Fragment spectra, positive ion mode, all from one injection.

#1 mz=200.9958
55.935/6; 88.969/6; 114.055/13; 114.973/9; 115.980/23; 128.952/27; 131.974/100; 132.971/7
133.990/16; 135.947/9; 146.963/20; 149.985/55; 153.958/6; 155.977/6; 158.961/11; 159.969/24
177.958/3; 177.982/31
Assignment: Reads as inorganic or metal-containing ion. RT 285 s.

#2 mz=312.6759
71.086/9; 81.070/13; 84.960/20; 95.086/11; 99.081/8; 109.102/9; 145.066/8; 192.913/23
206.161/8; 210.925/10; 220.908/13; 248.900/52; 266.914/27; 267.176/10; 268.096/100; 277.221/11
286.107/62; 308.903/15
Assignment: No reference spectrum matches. Formula: undetermined. Small ions: 109.102 C8H13+, 99.081 C6H11O+, 95.086 C7H11+, 81.070 C6H9+, 71.086 C5H11+. RT 286 s.

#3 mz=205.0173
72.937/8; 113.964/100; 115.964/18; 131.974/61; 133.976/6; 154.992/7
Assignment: Reads as inorganic or metal-containing ion. RT 298 s.

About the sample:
Source: Mus musculus
Acquired on: Q-Exactive
Preparation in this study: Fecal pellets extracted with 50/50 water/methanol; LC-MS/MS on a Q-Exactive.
Dose: 8 weeks
Setting: On counter
Genotype: LDLR knockout
Time: collection 8
Extract: 50/50 water/methanol
Cage: 4
Material: feces
Treatment: room air control
Medium: high-fat diet
Latitude and longitude as deposited: 32.84 N, 117.26 W
Data set: Mouse Fecal Metabolites
Keywords: Mouse, Fecal, Feces
